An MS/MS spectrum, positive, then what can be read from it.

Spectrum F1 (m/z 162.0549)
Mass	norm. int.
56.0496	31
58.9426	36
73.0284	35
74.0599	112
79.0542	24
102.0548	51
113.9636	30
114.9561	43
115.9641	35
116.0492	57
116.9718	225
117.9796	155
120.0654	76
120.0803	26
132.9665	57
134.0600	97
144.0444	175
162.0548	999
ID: Mass differences fit H2O to 144.0444, CO to 134.0600, CH2O2 to 116.0492. Likely formula C9H7NO2 ([M+H]+, ion C9H8NO2+). Retention time: 1.4 min.

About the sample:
Organism: Mus musculus
Mass spectrometer: Q Exactive
Sample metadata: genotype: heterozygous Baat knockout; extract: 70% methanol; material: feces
Data set: BAAT knockout mouse metabolome
Tags: Mouse, bile acid, BAAT
Accession: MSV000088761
